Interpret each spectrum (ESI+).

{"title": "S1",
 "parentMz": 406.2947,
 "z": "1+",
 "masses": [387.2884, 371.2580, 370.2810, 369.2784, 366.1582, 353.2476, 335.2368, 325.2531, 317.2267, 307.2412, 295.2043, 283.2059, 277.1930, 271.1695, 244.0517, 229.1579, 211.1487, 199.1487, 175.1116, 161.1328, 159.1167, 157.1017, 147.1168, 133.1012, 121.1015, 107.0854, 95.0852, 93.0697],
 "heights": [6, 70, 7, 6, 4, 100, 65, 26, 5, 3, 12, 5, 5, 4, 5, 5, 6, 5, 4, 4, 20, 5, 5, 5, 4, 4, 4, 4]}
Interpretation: [M+NH4]+ of C24H36O4; a weak lead is 3,12-Diketocholanic acid, CC(CCC(=O)O)C1CCC2C3CCC4CC(=O)CCC4(C)C3CC(=O)C12C or something close to it. Likely class: Steroids and steroid derivatives. Retention time: 5.6 min.
Chance of each structure for C24H36O4 [M+NH4]+: 3,12-Diketocholanic acid, CC(CCC(=O)O)C1CCC2C3CCC4CC(=O)CCC4(C)C3CC(=O)C12C: 0.42; 3,7-Diketocholanic acid, CC(CCC(=O)O)C1CCC2C3C(=O)CC4CC(=O)CCC4(C)C3CCC12C: 0.11; 3,6-Diketocholanic acid, CC(CCC(=O)O)C1CCC2C3CC(=O)C4CC(=O)CCC4(C)C3CCC12C: 0.05; 3beta-Hydroxy-19-oxochol-5-en-24-oic Acid, CC(CCC(=O)O)C1CCC2C3CC=C4CC(O)CCC4(C=O)C3CCC12C: 0.05; 7,12-Dioxo-5beta-cholan-24-oic acid, CC(CCC(=O)O)C1CCC2C3C(=O)CC4CCCCC4(C)C3CC(=O)C12C: 0.04; none of these: 0.33
Peak assignments: 107.0854: C8H11+; 121.1015: C9H13+; 133.1012: C10H13+; 147.1168: C11H15+; 157.1017: C12H13+; 159.1167: C12H15+; 175.1116: C12H15O+; 199.1487: C15H19+; 211.1487: C16H19+; 229.1579: C16H21O+; 317.2267: C24H29+ (loss of H11NO4); 325.2531: C23H33O+ (loss of CH7NO3); 335.2368: C24H31O+ (loss of H9NO3); 353.2476: C24H33O2+ (loss of 2 H2O + NH3); 371.2580: C24H35O3+ (loss of H2O + NH3)

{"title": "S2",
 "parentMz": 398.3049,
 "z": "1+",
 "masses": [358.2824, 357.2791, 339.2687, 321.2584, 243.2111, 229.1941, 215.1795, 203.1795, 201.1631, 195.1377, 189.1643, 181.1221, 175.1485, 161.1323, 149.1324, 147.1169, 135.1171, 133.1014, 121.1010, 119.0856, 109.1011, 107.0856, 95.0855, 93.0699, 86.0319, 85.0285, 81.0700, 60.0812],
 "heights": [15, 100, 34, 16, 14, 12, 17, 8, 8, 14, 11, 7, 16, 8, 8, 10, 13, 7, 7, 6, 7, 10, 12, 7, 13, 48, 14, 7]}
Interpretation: Best ion formula, uncertain: C26H40NO2+. Retention time: 5.8 min.
Chance of each structure for C26H43NO4 [M+H-2H2O]+: CC(=O)NC1CC2CC(O)CCC2(C)C2CCC3(C)C(C(C)CCC(=O)O)CCC3C12: 0.10; CC(=O)NC1CCC2(C)C(C1)CC(O)C1C2CCC2(C)C(C(C)CCC(=O)O)CCC12 (in silico): 0.07; none of these: 0.83
Peak assignments: 60.0812: C3H10N+; 81.0700: C6H9+; 85.0285: C4H5O2+; 93.0699: C7H9+; 95.0855: C7H11+; 107.0856: C8H11+; 109.1011: C8H13+; 119.0856: C9H11+; 121.1010: C9H13+; 133.1014: C10H13+; 135.1171: C10H15+; 147.1169: C11H15+; 149.1324: C11H17+; 161.1323: C12H17+; 175.1485: C13H19+; 181.1221: C11H17O2+; 189.1643: C14H21+; 195.1377: C12H19O2+; 201.1631: C15H21+; 203.1795: C15H23+; 215.1795: C16H23+; 243.2111: C18H27+; 321.2584: C24H33+ (loss of C2H7NO2); 339.2687: C24H35O+ (loss of C2H5NO); 357.2791: C24H37O2+ (loss of C2H3N)

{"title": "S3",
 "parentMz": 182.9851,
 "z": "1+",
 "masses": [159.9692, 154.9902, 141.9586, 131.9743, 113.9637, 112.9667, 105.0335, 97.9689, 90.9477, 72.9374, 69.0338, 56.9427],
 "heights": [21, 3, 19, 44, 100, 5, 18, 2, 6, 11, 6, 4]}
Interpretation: Reads as inorganic or metal-containing ion. Retention time: 5.6 min.

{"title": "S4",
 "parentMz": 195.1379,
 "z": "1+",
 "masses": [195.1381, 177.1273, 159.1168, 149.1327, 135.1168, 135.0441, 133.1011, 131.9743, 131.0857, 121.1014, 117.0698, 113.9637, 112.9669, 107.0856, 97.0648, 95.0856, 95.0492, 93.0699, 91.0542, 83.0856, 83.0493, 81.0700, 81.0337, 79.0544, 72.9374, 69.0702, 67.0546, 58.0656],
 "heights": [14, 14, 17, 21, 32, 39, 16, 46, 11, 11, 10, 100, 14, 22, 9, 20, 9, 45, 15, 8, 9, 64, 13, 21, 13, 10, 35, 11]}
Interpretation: Composition C12H19O2+; not identified further. Retention time: 5.7 min.
Peak assignments: 67.0546: C5H7+; 69.0702: C5H9+; 79.0544: C6H7+; 81.0337: C5H5O+; 81.0700: C6H9+; 83.0493: C5H7O+; 83.0856: C6H11+; 91.0542: C7H7+; 93.0699: C7H9+; 95.0492: C6H7O+; 95.0856: C7H11+; 97.0648: C6H9O+ (loss of C6H10O); 107.0856: C8H11+ (loss of C4H8O2); 117.0698: C9H9+ (loss of C3H10O2); 121.1014: C9H13+ (loss of C3H6O2); 131.0857: C10H11+ (loss of C2H8O2); 133.1011: C10H13+ (loss of C2H6O2); 135.1168: C10H15+ (loss of C2H4O2); 149.1327: C11H17+ (loss of CH2O2); 159.1168: C12H15+ (loss of 2 H2O); 177.1273: C12H17O+ (loss of H2O); 195.1381: C12H19O2+ (precursor)

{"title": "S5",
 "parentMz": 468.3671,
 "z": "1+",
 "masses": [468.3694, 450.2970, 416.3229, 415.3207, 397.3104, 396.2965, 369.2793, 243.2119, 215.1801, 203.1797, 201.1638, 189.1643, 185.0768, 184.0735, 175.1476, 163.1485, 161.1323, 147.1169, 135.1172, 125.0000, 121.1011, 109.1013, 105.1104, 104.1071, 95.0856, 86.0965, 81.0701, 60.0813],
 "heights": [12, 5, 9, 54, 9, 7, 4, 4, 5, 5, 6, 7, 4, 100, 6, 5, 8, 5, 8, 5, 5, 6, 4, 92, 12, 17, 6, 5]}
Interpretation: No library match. No formula scored well. Small ions: 161.1323 C12H17+, 147.1169 C11H15+, 135.1172 C10H15+, 109.1013 C8H13+, 104.1071 C5H14NO+, 95.0856 C7H11+, 86.0965 C5H12N+, 81.0701 C6H9+. Possible markers: 104.1071 (choline). Retention time: 5.7 min.

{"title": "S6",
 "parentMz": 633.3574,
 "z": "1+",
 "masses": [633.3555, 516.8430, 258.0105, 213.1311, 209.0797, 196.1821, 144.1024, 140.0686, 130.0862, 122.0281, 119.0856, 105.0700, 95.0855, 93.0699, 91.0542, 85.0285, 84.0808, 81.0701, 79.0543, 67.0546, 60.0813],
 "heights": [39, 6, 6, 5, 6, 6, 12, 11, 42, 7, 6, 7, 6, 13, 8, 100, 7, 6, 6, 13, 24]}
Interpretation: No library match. No formula scored well. Small ions: 144.1024 C7H14NO2+, 130.0862 C6H12NO2+, 119.0856 C9H11+, 105.0700 C8H9+, 95.0855 C7H11+, 93.0699 C7H9+, 91.0542 C7H7+, 85.0285 C4H5O2+, 84.0808 C5H10N+, 81.0701 C6H9+, 79.0543 C6H7+, 67.0546 C5H7+, 60.0813 C3H10N+. Possible markers: 85.0285 (the acylcarnitine marker). Retention time: 5.6 min.

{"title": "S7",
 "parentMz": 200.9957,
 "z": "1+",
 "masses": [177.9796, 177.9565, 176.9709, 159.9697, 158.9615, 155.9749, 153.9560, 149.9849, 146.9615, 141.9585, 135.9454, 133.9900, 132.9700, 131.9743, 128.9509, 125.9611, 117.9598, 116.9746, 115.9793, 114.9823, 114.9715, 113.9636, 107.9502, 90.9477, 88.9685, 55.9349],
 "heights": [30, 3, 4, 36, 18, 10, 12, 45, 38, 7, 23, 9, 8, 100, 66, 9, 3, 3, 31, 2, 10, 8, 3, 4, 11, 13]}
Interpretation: Reads as inorganic or metal-containing ion. Retention time: 5.9 min.

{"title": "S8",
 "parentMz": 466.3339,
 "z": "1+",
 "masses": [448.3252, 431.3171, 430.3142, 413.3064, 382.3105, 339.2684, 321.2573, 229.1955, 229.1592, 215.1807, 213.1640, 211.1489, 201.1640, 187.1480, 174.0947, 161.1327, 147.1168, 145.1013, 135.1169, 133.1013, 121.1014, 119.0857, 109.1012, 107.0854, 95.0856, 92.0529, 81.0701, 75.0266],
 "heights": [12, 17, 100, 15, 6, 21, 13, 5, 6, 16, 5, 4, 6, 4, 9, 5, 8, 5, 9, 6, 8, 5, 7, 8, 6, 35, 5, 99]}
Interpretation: Likely formula C27H47NO3S ([M+H]+, ion C27H48NO3S+). Likely class: Steroids and steroid derivatives. Retention time: 6.0 min.
Chance of each structure for C27H47NO3S [M+H]+: CSCCNC(=O)CCC(C)C1CCC2C3CCC4CC(O)CCC4(C)C3CC(O)C12C: 0.16; CSCCNC(=O)CCC(C)C1CCC2C3C(O)CC4CC(O)CCC4(C)C3CCC12C: 0.11; CSCCNC(=O)CCC(C)C1CCC2C3CC(O)C4CC(O)CCC4(C)C3CCC12C (in silico): 0.03; none of these: 0.70
Peak assignments: 75.0266: C3H7S+; 81.0701: C6H9+; 92.0529: C3H10NS+; 95.0856: C7H11+; 107.0854: C8H11+; 109.1012: C8H13+; 119.0857: C9H11+; 121.1014: C9H13+; 133.1013: C10H13+; 135.1169: C10H15+; 145.1013: C11H13+; 147.1168: C11H15+; 161.1327: C12H17+; 174.0947: C8H16NOS+; 187.1480: C14H19+; 201.1640: C15H21+; 211.1489: C16H19+; 213.1640: C16H21+; 229.1592: C16H21O+; 229.1955: C17H25+; 321.2573: C24H33+; 339.2684: C24H35O+; 382.3105: C26H40NO+ (loss of CH8O2S); 430.3142: C27H44NOS+ (loss of 2 H2O); 448.3252: C27H46NO2S+ (loss of H2O)

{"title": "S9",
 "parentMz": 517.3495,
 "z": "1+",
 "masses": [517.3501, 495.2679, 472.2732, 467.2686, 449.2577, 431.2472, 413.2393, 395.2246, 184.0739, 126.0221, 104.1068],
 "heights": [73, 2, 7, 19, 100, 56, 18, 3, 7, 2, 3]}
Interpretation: Best ion formula, uncertain: C29H50NaO6+. A better scan would help confirm this. Much of the strong signal is not assigned to this ion. Retention time: 5.7 min.

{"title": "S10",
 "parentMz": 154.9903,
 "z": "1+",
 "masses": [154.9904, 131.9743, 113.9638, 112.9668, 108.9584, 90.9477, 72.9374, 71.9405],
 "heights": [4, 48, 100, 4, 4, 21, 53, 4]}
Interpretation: Reads as inorganic or metal-containing ion. Retention time: 5.8 min.

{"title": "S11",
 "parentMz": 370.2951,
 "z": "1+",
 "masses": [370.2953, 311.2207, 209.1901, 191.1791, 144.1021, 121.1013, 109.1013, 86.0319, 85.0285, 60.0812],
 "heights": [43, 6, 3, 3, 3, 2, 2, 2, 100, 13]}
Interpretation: Likely formula C21H40NO4 ([M]+, ion C21H40NO4+). Likely class: Fatty Acyls. Retention time: 5.6 min.
Peak assignments: 60.0812: C3H10N+; 85.0285: C4H5O2+; 311.2207: C18H31O4+ (loss of C3H9N); 370.2953: C21H40NO4+ (precursor)

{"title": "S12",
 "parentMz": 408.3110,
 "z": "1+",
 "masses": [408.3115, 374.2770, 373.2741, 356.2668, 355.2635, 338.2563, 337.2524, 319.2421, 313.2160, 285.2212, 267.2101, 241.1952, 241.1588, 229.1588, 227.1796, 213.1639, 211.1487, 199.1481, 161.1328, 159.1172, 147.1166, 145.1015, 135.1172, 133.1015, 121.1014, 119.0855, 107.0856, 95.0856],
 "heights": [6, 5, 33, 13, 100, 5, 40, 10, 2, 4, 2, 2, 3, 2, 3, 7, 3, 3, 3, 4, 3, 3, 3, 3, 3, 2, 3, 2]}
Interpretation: [M+NH4]+ of C24H38O4; a weak lead is 7alpha-hydroxy-3-oxo-5beta-cholan-24-oate, CC(CCC(=O)O)C1CCC2C3C(O)CC4CC(=O)CCC4(C)C3CCC12C or something close to it. Likely class: Steroids and steroid derivatives. Retention time: 5.8 min.
Chance of each structure for C24H38O4 [M+NH4]+: Apocholic acid, CC(CCC(=O)O)C1CCC2=C3CCC4CC(O)CCC4(C)C3CC(O)C21C: 0.30; 7alpha-hydroxy-3-oxo-5beta-cholan-24-oate, CC(CCC(=O)O)C1CCC2C3C(O)CC4CC(=O)CCC4(C)C3CCC12C: 0.12; none of these: 0.58
Peak assignments: 159.1172: C12H15+; 213.1639: C16H21+; 319.2421: C24H31+ (loss of H11NO4); 337.2524: C24H33O+ (loss of H9NO3); 355.2635: C24H35O2+ (loss of 2 H2O + NH3); 373.2741: C24H37O3+ (loss of H2O + NH3); 408.3115: C24H42NO4+ (precursor)

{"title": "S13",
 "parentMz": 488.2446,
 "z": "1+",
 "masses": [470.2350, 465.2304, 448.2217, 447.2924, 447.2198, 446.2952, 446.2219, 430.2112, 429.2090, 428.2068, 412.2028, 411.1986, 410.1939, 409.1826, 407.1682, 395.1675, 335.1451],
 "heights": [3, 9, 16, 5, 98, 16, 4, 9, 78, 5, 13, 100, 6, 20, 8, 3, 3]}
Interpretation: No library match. No formula scored well. Retention time: 5.7 min.

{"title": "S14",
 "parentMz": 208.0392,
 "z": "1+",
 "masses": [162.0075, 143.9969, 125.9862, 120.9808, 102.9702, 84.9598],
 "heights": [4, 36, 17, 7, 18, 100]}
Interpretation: Reads as calcium adduct ion (CaC7H10N3O2+). Retention time: 5.6 min.

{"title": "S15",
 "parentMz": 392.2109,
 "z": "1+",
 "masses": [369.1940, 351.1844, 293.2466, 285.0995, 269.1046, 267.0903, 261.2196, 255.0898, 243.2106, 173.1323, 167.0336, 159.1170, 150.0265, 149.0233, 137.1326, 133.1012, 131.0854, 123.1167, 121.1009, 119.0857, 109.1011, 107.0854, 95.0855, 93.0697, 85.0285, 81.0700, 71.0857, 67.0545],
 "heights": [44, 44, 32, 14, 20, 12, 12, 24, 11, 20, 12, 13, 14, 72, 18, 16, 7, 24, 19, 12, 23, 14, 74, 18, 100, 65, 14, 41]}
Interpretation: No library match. Ranked ion formulas (unconfirmed): C18H34NO6S+, score 0.09. Small ions: 173.1323 C13H17+, 159.1170 C12H15+, 137.1326 C10H17+, 133.1012 C10H13+, 131.0854 C10H11+, 123.1167 C9H15+, 121.1009 C9H13+, 119.0857 C9H11+, 109.1011 C8H13+, 107.0854 C8H11+, 95.0855 C7H11+, 93.0697 C7H9+, 85.0285 C4H5O2+, 81.0700 C6H9+, 71.0857 C5H11+, 67.0545 C5H7+. Retention time: 5.6 min.

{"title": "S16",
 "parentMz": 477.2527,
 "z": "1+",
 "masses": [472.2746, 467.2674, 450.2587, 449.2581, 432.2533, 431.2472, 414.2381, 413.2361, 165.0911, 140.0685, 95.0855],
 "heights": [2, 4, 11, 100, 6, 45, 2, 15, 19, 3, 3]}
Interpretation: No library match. Ranked ion formulas (unconfirmed): C24H37N4O4S+, score 0.44. Precursor loses CO to 449.2581, CH2O2 to 431.2472, CH2O2 + H2O to 413.2361. Retention time: 5.7 min.

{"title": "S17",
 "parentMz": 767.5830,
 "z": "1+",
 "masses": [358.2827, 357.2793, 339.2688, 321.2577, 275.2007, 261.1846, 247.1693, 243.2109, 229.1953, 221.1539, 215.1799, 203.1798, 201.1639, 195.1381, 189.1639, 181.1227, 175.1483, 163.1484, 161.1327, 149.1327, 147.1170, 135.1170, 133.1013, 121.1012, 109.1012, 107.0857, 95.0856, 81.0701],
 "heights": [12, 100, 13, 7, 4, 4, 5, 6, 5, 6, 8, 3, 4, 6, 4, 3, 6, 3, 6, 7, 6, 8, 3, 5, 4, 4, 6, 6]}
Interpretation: [M+H]+ of C48H78O7; a weak lead is CC(CCC(=O)OC1CCC2(C)C(CCC3C2CC(O)C2(C)C(C(C)CCC(=O)O)CCC32)C1)C1CCC2C3CCC4CC(O)CCC4(C)C3CC(O)C12C or something close to it. Likely class: Steroids and steroid derivatives. Retention time: 5.8 min.
Peak assignments: 81.0701: C6H9+; 95.0856: C7H11+; 107.0857: C8H11+; 109.1012: C8H13+; 121.1012: C9H13+; 135.1170: C10H15+; 147.1170: C11H15+; 149.1327: C11H17+; 161.1327: C12H17+; 175.1483: C13H19+; 189.1639: C14H21+; 195.1381: C12H19O2+; 201.1639: C15H21+; 215.1799: C16H23+; 221.1539: C14H21O2+; 229.1953: C17H25+; 243.2109: C18H27+; 247.1693: C16H23O2+; 275.2007: C18H27O2+; 321.2577: C24H33+; 339.2688: C24H35O+; 357.2793: C24H37O2+

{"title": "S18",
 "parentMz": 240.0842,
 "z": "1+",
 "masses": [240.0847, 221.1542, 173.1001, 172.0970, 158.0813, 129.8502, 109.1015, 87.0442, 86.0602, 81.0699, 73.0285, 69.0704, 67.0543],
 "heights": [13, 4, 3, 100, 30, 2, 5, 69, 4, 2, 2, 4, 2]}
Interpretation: Best ion formula, uncertain: C9H15NNaO5+. This ion alone may not settle the call. Retention time: 5.9 min.
Peak assignments: 86.0602: C4H8NO+; 87.0442: C4H7O2+; 109.1015: C8H13+; 158.0813: C7H12NO3+ (loss of C2H3NaO2); 172.0970: C8H14NO3+ (loss of CHNaO2); 240.0847: C9H15NNaO5+ (precursor)

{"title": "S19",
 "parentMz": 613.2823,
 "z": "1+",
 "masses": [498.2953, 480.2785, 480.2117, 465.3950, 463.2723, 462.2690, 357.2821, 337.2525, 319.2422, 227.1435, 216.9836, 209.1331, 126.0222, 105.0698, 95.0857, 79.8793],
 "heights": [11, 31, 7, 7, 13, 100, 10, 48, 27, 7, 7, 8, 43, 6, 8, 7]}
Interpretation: [M+NH4]+ of C26H45NO10S2; a weak lead is 3-Sulfocholyltaurine, CC(CCC(=O)NCCS(=O)(=O)O)C1CCC2C3C(O)CC4CC(OS(=O)(=O)O)CCC4(C)C3CC(O)C12C or something close to it. Likely class: Steroids and steroid derivatives. Retention time: 5.7 min.
Chance of each structure for C26H45NO10S2 [M+NH4]+: 3-Sulfocholyltaurine, CC(CCC(=O)NCCS(=O)(=O)O)C1CCC2C3C(O)CC4CC(OS(=O)(=O)O)CCC4(C)C3CC(O)C12C: 0.28; CC(CCC(=O)NCCS(=O)(=O)O)C1CCC2C3C(OS(=O)(=O)O)CC4CC(O)CCC4(C)C3CC(O)C12C: 0.14; CC(CCC(=O)NCCS(=O)(=O)O)C1CCC2C3C(O)CC4CC(O)CCC4(C)C3CC(OS(=O)(=O)O)C12C (in silico): 0.03; none of these: 0.55
Peak assignments: 95.0857: C7H11+; 105.0698: C8H9+; 126.0222: C2H8NO3S+; 209.1331: C16H17+; 216.9836: C4H9O6S2+; 227.1435: C16H19O+; 357.2821: C21H41O2S+; 462.2690: C22H40NO9+

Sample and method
Source: Mus musculus
Instrument: Q Exactive
Study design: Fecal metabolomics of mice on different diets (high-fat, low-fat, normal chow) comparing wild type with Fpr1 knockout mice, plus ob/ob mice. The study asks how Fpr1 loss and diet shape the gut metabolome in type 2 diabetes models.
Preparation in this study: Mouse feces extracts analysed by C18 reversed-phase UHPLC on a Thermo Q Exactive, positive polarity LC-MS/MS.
Medium: high-fat diet
Genotype: Fpr1 knockout
Material: feces
Study: SEED - Fpr1
Accession: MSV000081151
